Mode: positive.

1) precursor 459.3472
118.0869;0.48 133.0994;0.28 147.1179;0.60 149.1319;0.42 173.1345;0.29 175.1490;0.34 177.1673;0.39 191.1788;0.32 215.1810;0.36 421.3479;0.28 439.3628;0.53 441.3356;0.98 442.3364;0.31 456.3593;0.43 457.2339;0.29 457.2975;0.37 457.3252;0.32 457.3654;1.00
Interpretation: Ion formula probably C29H47O4+. Much of the strong signal is not assigned to this ion. Retention 7.9 min.

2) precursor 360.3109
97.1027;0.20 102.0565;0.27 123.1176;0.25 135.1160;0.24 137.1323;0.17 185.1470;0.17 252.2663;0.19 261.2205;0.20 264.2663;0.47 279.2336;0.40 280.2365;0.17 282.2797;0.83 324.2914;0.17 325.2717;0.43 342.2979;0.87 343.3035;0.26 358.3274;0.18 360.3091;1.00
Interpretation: Ion formula probably C20H42NO4+. Retention 7.8 min.

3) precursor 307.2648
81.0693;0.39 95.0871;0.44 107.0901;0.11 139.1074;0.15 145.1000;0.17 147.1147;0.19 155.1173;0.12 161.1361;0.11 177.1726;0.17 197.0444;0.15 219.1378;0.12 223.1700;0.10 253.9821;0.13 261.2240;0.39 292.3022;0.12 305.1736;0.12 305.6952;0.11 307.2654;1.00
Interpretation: Ion formula probably C20H35O2+. Retention 7.9 min.

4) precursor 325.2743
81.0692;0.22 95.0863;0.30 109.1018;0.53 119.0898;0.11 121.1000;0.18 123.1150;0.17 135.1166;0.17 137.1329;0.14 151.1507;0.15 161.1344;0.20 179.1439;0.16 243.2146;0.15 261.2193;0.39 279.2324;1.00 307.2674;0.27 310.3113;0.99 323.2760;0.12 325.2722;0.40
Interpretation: Ion formula C20H37O3+; adduct and structure open. This scan alone may not settle the call. Retention 7.9 min.

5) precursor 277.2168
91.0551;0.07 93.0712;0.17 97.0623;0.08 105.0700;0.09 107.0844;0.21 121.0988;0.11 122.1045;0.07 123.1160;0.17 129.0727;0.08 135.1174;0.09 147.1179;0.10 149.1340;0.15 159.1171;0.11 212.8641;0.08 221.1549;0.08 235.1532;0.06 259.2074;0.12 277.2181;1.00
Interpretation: Ion formula C18H29O2+; adduct and structure open. Retention 7.8 min.

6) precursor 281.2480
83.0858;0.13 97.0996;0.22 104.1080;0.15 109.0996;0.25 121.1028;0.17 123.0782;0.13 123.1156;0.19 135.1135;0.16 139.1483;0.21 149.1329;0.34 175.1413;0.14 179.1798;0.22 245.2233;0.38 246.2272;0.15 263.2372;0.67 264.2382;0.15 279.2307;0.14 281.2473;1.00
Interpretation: Ion formula C18H33O2+; adduct and structure open. Retention 7.9 min.

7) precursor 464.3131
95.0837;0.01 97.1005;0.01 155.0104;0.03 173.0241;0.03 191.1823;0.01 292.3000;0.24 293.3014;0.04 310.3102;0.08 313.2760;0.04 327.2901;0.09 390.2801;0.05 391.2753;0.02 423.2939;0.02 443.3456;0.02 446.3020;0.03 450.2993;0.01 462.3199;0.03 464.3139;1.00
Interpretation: Tentatively the lipid LPE O-18:2 (C23H46NO6P, [M+H]+). (p = 0.53). Retention 7.9 min.
Fragment ions: 464.3139: C23H47NO6P+ (precursor); 450.2993: C22H45NO6P+ (CH2 lost); 446.3020: C23H45NO5P+ (H2O lost); 390.2801: C20H41NO4P+ (C3H6O2 lost); 327.2901: C20H39O3+; 313.2760: C19H37O3+; 310.3102: C20H40NO+; 292.3000: C20H38N+; 155.0104: C3H8O5P+; 97.1005: C7H13+

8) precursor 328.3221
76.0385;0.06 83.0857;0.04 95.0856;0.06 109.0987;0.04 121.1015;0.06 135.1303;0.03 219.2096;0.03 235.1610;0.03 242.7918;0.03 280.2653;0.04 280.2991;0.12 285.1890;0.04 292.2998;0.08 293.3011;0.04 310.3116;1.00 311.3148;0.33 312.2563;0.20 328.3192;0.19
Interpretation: C20H42NO2+; most likely C20H41NO2 as [M+H]+. No structure assigned. (p = 0.81). Retention 7.8 min.
Fragment ions: 328.3192: C20H42NO2+ (precursor); 310.3116: C20H40NO+ (H2O lost); 292.2998: C20H38N+ (2 H2O lost); 280.2991: C19H38N+ (CH4O2 lost); 121.1015: C9H13+; 95.0856: C7H11+; 76.0385: C2H6NO2+

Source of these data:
Source: Mus musculus
MS platform: maXis
Preparation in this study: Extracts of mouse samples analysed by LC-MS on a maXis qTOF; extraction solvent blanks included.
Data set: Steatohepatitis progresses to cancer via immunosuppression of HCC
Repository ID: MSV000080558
